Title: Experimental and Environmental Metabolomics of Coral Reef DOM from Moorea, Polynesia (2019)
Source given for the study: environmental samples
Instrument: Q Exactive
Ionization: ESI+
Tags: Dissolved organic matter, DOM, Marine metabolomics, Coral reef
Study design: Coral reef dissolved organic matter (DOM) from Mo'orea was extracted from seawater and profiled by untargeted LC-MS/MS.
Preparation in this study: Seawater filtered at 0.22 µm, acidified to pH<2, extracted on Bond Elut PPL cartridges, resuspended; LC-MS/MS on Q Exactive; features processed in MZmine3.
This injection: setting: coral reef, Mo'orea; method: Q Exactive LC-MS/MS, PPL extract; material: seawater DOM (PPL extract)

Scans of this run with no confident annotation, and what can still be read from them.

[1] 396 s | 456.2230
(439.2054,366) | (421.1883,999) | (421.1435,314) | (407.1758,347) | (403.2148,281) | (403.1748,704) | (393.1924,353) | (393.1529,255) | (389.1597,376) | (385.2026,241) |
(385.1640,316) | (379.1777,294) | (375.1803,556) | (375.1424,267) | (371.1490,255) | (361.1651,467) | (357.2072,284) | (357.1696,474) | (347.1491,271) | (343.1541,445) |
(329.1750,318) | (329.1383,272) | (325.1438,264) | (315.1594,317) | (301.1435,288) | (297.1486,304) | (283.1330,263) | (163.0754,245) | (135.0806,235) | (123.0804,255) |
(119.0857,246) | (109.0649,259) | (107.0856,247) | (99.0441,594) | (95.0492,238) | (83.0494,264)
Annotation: Likely formula C22H30O9 ([M+NH4]+, ion C22H34NO9+). (p = 0.98)

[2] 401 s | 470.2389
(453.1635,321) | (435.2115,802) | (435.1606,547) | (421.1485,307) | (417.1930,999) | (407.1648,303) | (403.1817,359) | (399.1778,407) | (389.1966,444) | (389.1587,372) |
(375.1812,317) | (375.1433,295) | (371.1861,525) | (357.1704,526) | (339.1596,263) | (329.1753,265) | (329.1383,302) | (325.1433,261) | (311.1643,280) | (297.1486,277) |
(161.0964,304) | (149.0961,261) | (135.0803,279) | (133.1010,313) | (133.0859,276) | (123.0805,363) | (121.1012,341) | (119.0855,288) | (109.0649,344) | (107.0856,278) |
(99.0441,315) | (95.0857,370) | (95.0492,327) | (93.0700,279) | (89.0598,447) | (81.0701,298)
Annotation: Likely formula C23H32O9 ([M+NH4]+, ion C23H36NO9+). (p = 0.97)

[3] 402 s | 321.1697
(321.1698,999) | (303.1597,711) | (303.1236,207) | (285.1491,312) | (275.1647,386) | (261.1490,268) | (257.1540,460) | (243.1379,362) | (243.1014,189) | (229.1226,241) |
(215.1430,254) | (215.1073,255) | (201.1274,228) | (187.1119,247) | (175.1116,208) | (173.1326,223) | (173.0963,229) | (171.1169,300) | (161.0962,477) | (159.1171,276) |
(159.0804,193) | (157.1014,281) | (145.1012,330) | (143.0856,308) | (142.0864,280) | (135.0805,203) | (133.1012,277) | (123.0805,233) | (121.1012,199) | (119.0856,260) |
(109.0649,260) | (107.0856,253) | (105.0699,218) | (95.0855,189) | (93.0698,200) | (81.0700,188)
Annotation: Neutral losses: H2O to 303.1597, 2 H2O to 285.1491, CH2O2 to 275.1647, CH2O2 + H2O to 257.1540. Likely formula C18H24O5 ([M+H]+, ion C18H25O5+). (p = 0.89)

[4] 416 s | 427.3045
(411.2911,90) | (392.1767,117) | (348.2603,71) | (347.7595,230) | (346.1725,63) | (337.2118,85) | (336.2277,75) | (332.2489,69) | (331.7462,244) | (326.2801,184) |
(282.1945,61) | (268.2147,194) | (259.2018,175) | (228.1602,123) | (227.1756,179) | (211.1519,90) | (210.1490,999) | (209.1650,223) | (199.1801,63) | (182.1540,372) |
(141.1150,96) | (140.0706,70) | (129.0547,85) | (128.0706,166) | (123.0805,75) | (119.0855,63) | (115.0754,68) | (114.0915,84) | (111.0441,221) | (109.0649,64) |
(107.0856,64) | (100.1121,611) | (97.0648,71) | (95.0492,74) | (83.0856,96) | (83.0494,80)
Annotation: Fragments with one fitting formula: 129.0547 C6H9O3+, 128.0706 C6H10NO2+, 111.0441 C6H7O2+, 100.1121 C6H14N+, 83.0856 C6H11+.

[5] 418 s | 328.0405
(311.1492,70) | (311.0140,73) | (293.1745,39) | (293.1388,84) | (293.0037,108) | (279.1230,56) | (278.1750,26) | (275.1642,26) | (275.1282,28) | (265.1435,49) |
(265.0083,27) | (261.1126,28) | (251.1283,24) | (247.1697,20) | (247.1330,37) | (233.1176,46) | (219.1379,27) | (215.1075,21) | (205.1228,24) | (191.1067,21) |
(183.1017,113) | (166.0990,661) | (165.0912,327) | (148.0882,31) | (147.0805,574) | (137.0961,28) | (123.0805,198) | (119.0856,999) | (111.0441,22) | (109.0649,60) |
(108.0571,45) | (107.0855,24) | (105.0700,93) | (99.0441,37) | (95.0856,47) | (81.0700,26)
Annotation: Neutral losses: H2O + NH3 to 293.0037. Fragments with one fitting formula: 123.0805 C8H11O+, 119.0856 C9H11+, 109.0649 C7H9O+, 105.0700 C8H9+. Tentative formulas, best first: C14H15ClNO4S+ (78% of fragment height).

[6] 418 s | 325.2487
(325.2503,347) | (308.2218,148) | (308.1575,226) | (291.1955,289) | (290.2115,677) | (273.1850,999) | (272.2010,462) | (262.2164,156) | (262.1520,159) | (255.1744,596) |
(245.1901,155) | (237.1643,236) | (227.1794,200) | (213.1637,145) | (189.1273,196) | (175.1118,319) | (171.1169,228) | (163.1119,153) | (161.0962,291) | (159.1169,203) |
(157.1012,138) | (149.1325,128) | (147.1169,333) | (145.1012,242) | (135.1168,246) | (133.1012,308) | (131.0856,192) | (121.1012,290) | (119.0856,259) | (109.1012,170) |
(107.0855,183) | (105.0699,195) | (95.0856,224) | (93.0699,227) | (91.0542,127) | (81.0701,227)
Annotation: Neutral losses: NH3 to 308.2218, H2O + NH3 to 290.2115. Likely formula C18H32N2O3 ([M+H]+, ion C18H33N2O3+). This scan alone may not settle the call. (p = 0.81)

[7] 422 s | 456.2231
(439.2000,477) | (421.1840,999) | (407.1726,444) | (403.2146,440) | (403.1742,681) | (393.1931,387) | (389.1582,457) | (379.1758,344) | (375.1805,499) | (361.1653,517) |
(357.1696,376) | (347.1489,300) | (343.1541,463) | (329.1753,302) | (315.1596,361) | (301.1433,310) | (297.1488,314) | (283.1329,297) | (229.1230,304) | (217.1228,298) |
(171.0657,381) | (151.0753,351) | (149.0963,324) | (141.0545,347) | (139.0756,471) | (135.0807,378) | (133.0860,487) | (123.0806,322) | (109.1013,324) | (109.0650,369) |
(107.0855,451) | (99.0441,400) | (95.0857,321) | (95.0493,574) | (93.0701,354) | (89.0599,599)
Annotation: Likely formula C22H30O9 ([M+NH4]+, ion C22H34NO9+). (p = 0.94)

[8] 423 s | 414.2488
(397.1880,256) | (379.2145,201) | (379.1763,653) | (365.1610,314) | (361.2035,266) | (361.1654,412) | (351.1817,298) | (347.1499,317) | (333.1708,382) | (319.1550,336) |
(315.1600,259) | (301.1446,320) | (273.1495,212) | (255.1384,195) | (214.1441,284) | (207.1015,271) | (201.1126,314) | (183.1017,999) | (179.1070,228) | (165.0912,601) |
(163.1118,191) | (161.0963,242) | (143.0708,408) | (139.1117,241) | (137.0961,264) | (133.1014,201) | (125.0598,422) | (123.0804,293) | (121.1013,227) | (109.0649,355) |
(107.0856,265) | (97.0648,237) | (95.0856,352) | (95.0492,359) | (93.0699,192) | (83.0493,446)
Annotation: Likely formula C21H35NO7 ([M+H]+, ion C21H36NO7+). (p = 0.85)

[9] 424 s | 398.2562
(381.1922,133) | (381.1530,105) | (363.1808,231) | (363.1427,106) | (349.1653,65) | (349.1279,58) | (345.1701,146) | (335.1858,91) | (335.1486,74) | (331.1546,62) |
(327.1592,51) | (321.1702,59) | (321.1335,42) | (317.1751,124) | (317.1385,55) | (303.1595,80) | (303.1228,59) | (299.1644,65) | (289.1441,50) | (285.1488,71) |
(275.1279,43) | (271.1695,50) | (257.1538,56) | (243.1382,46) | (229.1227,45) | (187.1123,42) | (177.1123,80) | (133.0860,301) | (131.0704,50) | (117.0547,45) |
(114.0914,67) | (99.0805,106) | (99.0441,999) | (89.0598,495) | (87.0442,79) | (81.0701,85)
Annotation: Fragments with one fitting formula: 133.0860 C6H13O3+, 99.0805 C6H11O+, 99.0441 C5H7O2+, 89.0598 C4H9O2+, 81.0701 C6H9+.

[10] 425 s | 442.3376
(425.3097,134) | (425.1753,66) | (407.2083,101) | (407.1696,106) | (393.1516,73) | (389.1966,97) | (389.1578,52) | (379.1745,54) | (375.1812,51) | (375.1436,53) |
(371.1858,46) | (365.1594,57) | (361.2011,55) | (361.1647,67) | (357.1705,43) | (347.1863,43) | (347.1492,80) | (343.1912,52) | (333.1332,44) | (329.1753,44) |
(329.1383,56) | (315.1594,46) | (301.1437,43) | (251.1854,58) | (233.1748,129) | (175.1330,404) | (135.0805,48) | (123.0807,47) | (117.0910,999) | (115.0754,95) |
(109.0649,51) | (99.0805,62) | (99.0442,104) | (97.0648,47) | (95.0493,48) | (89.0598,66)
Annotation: Neutral losses: NH3 to 425.3097. [M+NH4]+ of C21H44O8; a weak lead is PPG (7), CC(O)COC(C)COC(C)COC(C)COC(C)COC(C)COC(C)CO or something close to it. This scan alone may not settle the call. (p = 0.53).
Ranked candidates for C21H44O8 [M+NH4]+: PPG (7), CC(O)COC(C)COC(C)COC(C)COC(C)COC(C)COC(C)CO (0.07); OCCCOCCCOCCCOCCCOCCCOCCCOCCCO (0.03); not listed (0.90)

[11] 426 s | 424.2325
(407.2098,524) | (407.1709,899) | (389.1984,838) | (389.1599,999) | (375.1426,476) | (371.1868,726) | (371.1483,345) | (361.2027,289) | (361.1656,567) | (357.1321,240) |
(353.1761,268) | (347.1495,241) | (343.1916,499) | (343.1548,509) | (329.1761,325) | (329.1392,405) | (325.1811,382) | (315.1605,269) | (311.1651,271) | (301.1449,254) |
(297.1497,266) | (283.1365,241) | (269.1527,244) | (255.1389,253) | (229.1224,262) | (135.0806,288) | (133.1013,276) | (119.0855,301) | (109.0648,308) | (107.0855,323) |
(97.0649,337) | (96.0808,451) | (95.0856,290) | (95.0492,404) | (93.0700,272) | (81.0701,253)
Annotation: The ion is C22H34NO7+. (p = 0.99)

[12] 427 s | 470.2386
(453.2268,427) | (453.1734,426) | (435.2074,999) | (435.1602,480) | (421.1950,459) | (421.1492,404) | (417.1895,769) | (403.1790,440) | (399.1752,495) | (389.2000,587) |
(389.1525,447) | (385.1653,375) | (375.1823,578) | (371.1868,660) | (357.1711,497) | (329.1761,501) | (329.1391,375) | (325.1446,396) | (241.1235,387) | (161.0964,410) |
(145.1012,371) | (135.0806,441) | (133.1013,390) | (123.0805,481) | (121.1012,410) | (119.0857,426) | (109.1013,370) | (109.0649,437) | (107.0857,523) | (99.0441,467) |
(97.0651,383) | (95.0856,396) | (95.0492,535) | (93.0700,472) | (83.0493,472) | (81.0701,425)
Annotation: Likely formula C23H32O9 ([M+NH4]+, ion C23H36NO9+). (p = 0.96)

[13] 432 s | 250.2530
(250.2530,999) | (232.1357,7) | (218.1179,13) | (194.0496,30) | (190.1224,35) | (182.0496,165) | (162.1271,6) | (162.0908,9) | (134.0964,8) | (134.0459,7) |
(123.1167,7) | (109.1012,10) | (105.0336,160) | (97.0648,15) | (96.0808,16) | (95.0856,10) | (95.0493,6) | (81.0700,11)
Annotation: Best ion formula, uncertain: C17H32N+. This scan alone may not settle the call.

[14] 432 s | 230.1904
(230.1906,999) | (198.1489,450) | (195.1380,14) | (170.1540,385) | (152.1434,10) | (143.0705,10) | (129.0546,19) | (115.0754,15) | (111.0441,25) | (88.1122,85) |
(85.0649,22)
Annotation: Unknown.

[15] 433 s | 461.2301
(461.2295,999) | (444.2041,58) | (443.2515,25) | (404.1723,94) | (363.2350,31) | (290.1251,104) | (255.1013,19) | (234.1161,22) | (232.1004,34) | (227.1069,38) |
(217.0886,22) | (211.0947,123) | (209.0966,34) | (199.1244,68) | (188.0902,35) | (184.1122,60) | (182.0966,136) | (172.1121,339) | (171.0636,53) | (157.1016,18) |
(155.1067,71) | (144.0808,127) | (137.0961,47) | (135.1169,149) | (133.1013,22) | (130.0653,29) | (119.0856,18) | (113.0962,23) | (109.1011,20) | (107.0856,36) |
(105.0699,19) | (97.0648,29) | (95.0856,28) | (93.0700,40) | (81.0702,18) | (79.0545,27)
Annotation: Neutral losses: NH3 to 444.2041. Fragments with one fitting formula: 172.1121 C12H14N+, 155.1067 C9H15O2+, 144.0808 C10H10N+, 137.0961 C9H13O+, 135.1169 C10H15+.

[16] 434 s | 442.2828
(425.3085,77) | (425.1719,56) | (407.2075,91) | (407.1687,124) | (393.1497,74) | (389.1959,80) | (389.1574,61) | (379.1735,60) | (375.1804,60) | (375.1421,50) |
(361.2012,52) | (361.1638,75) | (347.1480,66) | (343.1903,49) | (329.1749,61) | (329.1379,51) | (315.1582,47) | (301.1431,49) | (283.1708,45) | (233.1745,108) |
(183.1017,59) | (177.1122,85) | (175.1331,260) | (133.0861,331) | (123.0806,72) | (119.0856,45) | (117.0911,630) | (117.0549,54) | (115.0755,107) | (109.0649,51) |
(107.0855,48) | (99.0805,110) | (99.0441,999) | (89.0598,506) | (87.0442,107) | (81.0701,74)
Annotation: Fragments with one fitting formula: 133.0861 C6H13O3+, 117.0911 C6H13O2+, 99.0805 C6H11O+, 99.0441 C5H7O2+, 89.0598 C4H9O2+.
